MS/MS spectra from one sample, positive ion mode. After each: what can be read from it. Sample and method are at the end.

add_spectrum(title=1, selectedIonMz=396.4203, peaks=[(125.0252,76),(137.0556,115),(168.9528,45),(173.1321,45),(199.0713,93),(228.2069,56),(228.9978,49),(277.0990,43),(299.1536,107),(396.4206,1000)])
Tentative composition C26H54NO+. A better scan would help confirm this. Elutes at 9.4 min.

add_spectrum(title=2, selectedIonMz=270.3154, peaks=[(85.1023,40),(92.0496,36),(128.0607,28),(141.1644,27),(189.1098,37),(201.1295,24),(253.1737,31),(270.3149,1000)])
Tentative composition C18H40N+. A better scan would help confirm this. Elutes at 9.4 min.

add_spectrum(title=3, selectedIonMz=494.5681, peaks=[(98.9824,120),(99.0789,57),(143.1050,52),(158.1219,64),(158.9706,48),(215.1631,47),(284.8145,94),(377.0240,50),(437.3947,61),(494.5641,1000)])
Tentative composition C34H72N+. A better scan would help confirm this. Elutes at 8.8 min.

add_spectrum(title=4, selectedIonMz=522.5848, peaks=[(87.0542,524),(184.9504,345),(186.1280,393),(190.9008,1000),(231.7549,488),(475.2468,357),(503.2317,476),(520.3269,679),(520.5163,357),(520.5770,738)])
Small ions: 87.0542 C3H7N2O+. Elutes at 9.4 min.

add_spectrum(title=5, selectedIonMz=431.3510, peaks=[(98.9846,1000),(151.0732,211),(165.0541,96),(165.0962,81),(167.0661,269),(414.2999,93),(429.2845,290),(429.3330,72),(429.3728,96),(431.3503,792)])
Tentative composition C28H47O3+. Much of the strong signal is not assigned to this ion. Elutes at 9.1 min.

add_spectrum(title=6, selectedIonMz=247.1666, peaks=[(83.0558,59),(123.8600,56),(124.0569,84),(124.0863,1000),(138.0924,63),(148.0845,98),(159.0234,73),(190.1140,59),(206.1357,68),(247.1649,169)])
Tentative composition C12H19N6+. Elutes at 9.4 min.
Peak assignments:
124.0863 C6H10N3+
247.1649 C12H19N6+ precursor

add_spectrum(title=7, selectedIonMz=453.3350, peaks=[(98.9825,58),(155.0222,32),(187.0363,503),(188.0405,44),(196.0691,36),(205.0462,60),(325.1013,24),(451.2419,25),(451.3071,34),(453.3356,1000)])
Tentative composition C23H50O6P+. Elutes at 9.2 min.
Peak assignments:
187.0363 C4H12O6P+
453.3356 C23H50O6P+ precursor

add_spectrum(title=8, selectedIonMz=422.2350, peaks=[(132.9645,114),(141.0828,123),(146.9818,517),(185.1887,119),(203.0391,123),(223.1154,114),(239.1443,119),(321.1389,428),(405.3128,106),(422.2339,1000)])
Tentative composition C18H39NaO7P+. The selected precursor is its M+1 isotope peak. Elutes at 10.0 min.

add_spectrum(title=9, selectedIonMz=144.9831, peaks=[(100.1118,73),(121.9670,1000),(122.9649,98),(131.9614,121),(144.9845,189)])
Tentative composition C5H2N2NaS+. A better scan would help confirm this. Much of the strong signal is not assigned to this ion. Elutes at 9.8 min.

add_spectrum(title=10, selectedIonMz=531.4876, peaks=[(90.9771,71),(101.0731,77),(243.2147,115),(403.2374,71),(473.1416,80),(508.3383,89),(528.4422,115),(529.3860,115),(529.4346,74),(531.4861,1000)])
Tentative composition C32H64N2NaO2+. Another ion of the same compound would help confirm this. Elutes at 9.7 min.

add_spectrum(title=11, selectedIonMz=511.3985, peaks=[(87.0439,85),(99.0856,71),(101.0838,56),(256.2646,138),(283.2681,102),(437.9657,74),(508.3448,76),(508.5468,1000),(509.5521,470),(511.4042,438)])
Tentative composition C28H56NaO6+. A better scan would help confirm this. Much of the strong signal is not assigned to this ion. Elutes at 8.7 min.

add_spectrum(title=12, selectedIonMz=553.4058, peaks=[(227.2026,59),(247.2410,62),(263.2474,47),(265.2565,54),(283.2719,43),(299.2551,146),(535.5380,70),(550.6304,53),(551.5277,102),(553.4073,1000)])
Tentative composition C30H58NaO7+. Another ion of the same compound would help confirm this. Elutes at 8.8 min.

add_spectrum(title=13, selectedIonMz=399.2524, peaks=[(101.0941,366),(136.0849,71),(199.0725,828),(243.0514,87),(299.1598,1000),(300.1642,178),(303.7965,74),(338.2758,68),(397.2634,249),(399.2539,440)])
Tentatively Tri(butoxyethyl)phosphate, CCCCOCCOP(=O)(OCCOCCCC)OCCOCCCC (C18H39O7P, [M+H]+). A better scan would help confirm this. Elutes at 9.1 min.
Peak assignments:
199.0725 C6H16O5P+
299.1598 C12H28O6P+
399.2539 C18H40O7P+ precursor
Possible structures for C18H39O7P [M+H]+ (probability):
Tri(butoxyethyl)phosphate, CCCCOCCOP(=O)(OCCOCCCC)OCCOCCCC (64%)
tris[1-(2-methylpropoxy)ethyl] phosphate, CC(C)COC(C)OP(=O)(OC(C)OCC(C)C)OC(C)OCC(C)C (10%)
not listed (26%)

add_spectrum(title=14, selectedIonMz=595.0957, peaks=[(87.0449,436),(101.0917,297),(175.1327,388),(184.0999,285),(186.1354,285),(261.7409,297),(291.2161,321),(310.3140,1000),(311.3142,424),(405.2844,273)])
Small ions: 87.0449 C4H7O2+. Elutes at 9.2 min.

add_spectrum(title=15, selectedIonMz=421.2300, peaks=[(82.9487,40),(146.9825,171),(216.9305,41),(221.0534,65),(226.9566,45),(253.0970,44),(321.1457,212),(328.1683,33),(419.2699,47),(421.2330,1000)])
Ion formula C18H39NaO7P+; adduct and structure open. Elutes at 10.0 min.

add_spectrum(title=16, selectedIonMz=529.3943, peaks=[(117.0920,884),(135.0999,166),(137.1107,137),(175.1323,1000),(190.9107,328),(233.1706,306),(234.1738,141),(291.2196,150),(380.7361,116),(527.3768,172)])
Not annotated. Elutes at 8.8 min.

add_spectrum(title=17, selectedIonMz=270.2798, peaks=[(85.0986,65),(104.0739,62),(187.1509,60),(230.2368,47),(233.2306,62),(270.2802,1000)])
Tentative composition C17H36NO+. A better scan would help confirm this. Elutes at 9.1 min.

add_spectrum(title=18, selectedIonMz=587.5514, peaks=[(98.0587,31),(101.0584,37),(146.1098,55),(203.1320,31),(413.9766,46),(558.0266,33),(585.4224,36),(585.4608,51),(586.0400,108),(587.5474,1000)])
Ion formula C36H72N2NaO2+; adduct and structure open. Another ion of the same compound would help confirm this. Elutes at 9.0 min.

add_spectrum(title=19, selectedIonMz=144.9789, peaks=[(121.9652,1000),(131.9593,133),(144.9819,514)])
Reads as inorganic or metal-containing ion. A better scan would help confirm this. Elutes at 10.1 min.

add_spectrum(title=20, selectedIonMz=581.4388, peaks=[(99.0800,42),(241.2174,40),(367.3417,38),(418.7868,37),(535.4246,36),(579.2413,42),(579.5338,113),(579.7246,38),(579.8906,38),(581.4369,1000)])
Tentative composition C32H62NaO7+. A better scan would help confirm this. Elutes at 9.2 min.

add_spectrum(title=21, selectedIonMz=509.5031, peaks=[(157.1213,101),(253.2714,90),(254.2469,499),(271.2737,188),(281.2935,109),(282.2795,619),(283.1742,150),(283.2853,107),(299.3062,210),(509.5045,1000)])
Tentative composition C32H65N2O2+. A better scan would help confirm this. Elutes at 9.7 min.
Peak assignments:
157.1213 C9H17O2+
254.2469 C16H32NO+
271.2737 C16H35N2O+
281.2935 C18H37N2+
282.2795 C18H36NO+
299.3062 C18H39N2O+
509.5045 C32H65N2O2+ precursor
Possible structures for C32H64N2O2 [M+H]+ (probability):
N-[2-(tetradecanoylamino)ethyl]hexadecanamide, CCCCCCCCCCCCCCCC(=O)NCCNC(=O)CCCCCCCCCCCCC (9%)
N-[4-(tetradecanoylamino)butyl]tetradecanamide, CCCCCCCCCCCCCC(=O)NCCCCNC(=O)CCCCCCCCCCCCC (3%)
not listed (88%)

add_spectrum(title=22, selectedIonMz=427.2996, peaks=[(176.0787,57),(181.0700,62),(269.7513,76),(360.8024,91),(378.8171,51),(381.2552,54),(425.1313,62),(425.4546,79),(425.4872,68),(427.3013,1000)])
Tentative composition C22H44NaO6+. A better scan would help confirm this. Elutes at 9.3 min.

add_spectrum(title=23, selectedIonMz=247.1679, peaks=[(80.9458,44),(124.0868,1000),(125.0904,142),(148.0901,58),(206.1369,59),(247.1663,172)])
Tentative composition C12H19N6+. A better scan would help confirm this. Elutes at 9.8 min.
Peak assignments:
124.0868 C6H10N3+
247.1663 C12H19N6+ precursor

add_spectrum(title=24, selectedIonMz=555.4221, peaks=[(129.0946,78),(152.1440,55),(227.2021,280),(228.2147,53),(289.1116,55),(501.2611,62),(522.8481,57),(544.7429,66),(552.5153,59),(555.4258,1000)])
Ion formula C30H60NaO7+; adduct and structure open. A better scan would help confirm this. Elutes at 8.7 min.

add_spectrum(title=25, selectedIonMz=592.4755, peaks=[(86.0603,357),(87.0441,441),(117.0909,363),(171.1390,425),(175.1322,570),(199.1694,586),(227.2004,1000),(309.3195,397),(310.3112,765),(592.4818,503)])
Small ions: 87.0441 C4H7O2+, 86.0603 C4H8NO+. Elutes at 8.8 min.

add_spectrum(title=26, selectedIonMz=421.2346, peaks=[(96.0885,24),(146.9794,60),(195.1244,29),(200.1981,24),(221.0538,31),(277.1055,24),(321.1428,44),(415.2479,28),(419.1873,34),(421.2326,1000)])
Tentative composition C18H39NaO7P+. Elutes at 10.0 min.

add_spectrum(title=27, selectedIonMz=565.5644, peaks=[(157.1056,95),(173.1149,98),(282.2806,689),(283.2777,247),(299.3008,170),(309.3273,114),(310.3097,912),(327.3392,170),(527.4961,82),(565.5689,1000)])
Tentative composition C36H73N2O2+. Elutes at 8.9 min.

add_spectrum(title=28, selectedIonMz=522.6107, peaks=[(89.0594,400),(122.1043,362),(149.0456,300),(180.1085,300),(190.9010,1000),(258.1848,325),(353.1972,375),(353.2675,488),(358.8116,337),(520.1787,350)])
Small ions: 89.0594 C4H9O2+. Elutes at 9.3 min.

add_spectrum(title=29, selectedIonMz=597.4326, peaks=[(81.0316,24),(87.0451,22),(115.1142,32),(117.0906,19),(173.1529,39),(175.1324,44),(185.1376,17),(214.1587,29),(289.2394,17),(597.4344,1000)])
Tentative composition C32H62NaO8+. Another ion of the same compound would help confirm this. Elutes at 8.7 min.

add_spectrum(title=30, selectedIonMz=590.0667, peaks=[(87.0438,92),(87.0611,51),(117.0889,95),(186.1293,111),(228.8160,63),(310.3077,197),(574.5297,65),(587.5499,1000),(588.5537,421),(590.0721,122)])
Reads as inorganic or metal-containing ion. Elutes at 9.1 min.

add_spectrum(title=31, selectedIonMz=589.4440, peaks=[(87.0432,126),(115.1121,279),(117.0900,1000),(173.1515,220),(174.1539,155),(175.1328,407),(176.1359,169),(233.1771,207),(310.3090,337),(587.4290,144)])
Tentative composition C36H61O6+. A better scan would help confirm this. Elutes at 8.7 min.
Peak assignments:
87.0432 C4H7O2+
115.1121 C7H15O+
117.0900 C6H13O2+
175.1328 C9H19O3+

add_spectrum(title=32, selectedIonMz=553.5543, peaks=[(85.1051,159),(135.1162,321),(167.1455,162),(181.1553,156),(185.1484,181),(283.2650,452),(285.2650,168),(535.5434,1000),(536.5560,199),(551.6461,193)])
Tentative composition C36H73O3+. Elutes at 9.0 min.

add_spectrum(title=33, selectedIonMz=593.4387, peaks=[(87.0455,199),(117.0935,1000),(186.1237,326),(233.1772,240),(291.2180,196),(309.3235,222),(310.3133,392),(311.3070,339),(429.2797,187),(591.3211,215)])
Tentative composition C30H61N2O9+. A better scan would help confirm this. Elutes at 9.3 min.

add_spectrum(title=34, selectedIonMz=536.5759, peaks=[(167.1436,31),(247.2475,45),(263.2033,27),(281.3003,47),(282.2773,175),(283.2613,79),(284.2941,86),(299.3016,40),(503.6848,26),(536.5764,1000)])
Tentative composition C36H74NO+. A better scan would help confirm this. Elutes at 9.4 min.

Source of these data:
Species: Homo sapiens
Instrument: maXis
Study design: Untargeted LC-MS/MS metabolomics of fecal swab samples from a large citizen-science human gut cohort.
Material: feces
Extract: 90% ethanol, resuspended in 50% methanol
Clinical group: unhealthy (not otherwise specified)
Study: AmericanGut3K dataset
Tags: Fecal
